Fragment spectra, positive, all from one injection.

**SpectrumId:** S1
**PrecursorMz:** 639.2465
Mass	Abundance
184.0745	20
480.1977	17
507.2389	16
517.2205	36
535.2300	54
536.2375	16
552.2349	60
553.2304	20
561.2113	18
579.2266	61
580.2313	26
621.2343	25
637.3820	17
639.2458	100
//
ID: Losses from the precursor: H2O to 621.2343, C2H4O2 to 579.2266. Tentative formulas, best first: C35H35N4O8+ (88% of fragment height). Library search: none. RT 6.8 min.

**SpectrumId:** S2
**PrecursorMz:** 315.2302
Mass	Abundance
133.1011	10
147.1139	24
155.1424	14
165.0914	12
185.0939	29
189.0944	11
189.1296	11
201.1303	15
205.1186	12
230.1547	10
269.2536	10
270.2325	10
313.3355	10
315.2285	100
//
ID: Small ions: 133.1011 C10H13+. No confident formula. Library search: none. RT 6.8 min.

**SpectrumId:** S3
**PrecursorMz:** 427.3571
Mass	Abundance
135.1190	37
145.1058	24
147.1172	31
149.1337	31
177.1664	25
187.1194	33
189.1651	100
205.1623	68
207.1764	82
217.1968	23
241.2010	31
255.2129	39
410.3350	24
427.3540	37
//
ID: Best ion formula, uncertain: C29H47O2+. Some main peaks are unassigned, so the spectrum may be mixed. RT 6.9 min.

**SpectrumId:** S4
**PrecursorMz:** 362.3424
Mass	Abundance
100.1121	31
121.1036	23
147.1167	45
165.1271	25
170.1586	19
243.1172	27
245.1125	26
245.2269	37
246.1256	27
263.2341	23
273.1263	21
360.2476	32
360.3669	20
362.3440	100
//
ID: Best ion formula, uncertain: C24H44NO+. Some main peaks are unassigned, so the spectrum may be mixed. RT 7.0 min.

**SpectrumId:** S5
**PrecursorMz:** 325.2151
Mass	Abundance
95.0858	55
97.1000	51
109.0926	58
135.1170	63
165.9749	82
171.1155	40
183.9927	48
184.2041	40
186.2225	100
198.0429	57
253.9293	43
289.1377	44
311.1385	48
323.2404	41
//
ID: Ion formula C20H30NaO2+; adduct and structure open. This ion alone may not settle the call. Some main peaks are unassigned, so the spectrum may be mixed. RT 7.0 min.

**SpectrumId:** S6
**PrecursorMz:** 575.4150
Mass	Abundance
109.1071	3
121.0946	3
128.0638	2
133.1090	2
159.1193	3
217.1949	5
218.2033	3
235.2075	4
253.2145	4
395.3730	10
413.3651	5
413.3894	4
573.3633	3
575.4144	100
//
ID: Losses from the precursor: C6H10O5 to 413.3651. No confident formula. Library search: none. RT 7.0 min.

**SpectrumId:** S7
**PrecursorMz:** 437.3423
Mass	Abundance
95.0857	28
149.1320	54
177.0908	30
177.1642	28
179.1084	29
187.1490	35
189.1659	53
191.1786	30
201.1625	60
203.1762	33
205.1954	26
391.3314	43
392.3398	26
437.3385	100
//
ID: Ion formula C30H45O2+; adduct and structure open. RT 7.0 min.

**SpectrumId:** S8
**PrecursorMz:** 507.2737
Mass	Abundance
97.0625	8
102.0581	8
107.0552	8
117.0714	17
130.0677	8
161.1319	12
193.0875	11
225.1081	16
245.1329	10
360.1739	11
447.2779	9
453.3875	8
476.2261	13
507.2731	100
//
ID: Best ion formula, uncertain: C29H40NaO6+. This ion alone may not settle the call. RT 7.1 min.

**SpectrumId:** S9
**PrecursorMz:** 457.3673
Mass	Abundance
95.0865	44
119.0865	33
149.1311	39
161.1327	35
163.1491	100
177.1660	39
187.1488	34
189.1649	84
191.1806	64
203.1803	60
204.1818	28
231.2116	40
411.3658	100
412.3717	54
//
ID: Ion C30H49O3+, likely [M+H]+ of C30H48O3; structure open. Class: Prenol lipids. RT 7.2 min.
Candidates for C30H48O3 [M+H]+, with the chance of each: 0.30 Oleanolic acid, CC1(C)CCC2(C(=O)O)CCC3(C)C(=CCC4C5(C)CCC(O)C(C)(C)C5CCC43C)C2C1; 0.15 Ursolic acid, CC1CCC2(C(=O)O)CCC3(C)C(=CCC4C5(C)CCC(O)C(C)(C)C5CCC43C)C2C1C; 0.08 CC(C)=C1CCC2(C(=O)O)CCC3(C)C(CCC4C5(C)CCC(O)C(C)(C)C5CCC43C)C12; 0.04 28-oxoallobetulin, CC1(C)CCC23CCC4(C)C(CCC5C6(C)CCC(O)C(C)(C)C6CCC54C)C2C1OC3=O; 0.03 Maprounic acid, CC1(C)CCC2(C(=O)O)CC=C3C(C)(CCC4C3(C)CCC3C(C)(C)C(O)CCC43C)C2C1; 0.40 none of these
Assigned peaks: m/z 95.0865 C7H11+; m/z 119.0865 C9H11+; m/z 149.1311 C11H17+; m/z 161.1327 C12H17+; m/z 163.1491 C12H19+; m/z 187.1488 C14H19+; m/z 189.1649 C14H21+; m/z 191.1806 C14H23+; m/z 203.1803 C15H23+; m/z 231.2116 C17H27+

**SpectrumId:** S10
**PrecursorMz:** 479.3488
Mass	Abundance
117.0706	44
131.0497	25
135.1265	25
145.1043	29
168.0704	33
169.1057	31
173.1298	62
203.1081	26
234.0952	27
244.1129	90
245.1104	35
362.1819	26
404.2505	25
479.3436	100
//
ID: Ion formula C30H48NaO3+; adduct and structure open. This ion alone may not settle the call. RT 7.3 min.

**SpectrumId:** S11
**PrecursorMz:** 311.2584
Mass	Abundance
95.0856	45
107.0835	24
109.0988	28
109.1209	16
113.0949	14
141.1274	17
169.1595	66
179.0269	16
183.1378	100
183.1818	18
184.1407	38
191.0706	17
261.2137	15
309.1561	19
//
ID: Ion formula C19H35O3+; adduct and structure open. Some main peaks are unassigned, so the spectrum may be mixed. RT 7.4 min.

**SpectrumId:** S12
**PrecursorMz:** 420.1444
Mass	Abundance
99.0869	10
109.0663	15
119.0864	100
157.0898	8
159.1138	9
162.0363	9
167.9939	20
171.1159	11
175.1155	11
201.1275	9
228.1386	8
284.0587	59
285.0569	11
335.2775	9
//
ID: Small ions: 119.0864 C9H11+. No confident formula. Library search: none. RT 7.4 min.

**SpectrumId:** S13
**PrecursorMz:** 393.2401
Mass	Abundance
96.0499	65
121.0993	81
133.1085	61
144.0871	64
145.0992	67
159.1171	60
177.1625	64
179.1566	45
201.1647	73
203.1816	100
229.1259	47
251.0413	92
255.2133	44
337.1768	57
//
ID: Losses from the precursor: C4H8 to 337.1768. Small ions: 159.1171 C12H15+. No confident formula. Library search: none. RT 7.5 min.

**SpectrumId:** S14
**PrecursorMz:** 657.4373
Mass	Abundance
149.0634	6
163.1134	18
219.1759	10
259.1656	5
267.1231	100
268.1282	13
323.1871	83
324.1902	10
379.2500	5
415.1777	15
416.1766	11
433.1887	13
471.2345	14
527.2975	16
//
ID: [M+H]+ of C39H60O8; best candidate, uncertain: CC(C)(C)c1cc(CCC(=O)OCC(CO)(CO)COC(=O)CCc2cc(C(C)(C)C)c(O)c(C(C)(C)C)c2)cc(C(C)(C)C)c1O. Class: Benzene and substituted derivatives. RT 7.5 min.
Candidates for C39H60O8 [M+H]+, with the chance of each: 0.63 CC(C)(C)c1cc(CCC(=O)OCC(CO)(CO)COC(=O)CCc2cc(C(C)(C)C)c(O)c(C(C)(C)C)c2)cc(C(C)(C)C)c1O; 0.07 CC(C)(C)c1cc(CCC(=O)OCC(C)(COC(=O)CCc2cc(C(C)(C)C)c(O)c(C(C)(C)C)c2)C(O)O)cc(C(C)(C)C)c1O; 0.30 none of these
Assigned peaks: m/z 219.1759 C15H23O+; m/z 267.1231 C14H19O5+; m/z 323.1871 C18H27O5+; m/z 379.2500 C22H35O5+; m/z 415.1777 C23H27O7+; m/z 433.1887 C23H29O8+; m/z 471.2345 C27H35O7+; m/z 527.2975 C31H43O7+

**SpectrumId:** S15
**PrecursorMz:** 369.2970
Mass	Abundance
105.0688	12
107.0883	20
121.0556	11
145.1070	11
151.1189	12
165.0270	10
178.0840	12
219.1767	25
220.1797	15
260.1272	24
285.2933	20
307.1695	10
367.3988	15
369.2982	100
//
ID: Small ions: 145.1070 C5H13N4O+. No confident formula. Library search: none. RT 7.5 min.

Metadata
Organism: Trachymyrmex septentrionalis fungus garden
MS platform: maXis
Sample: material: fungus garden; extract: dichloromethane-methanol 2:1; latitude and longitude as deposited: 34.92 N, 79.35 W; method: reverse phase C18, ESI positive, maXis Q-TOF
Data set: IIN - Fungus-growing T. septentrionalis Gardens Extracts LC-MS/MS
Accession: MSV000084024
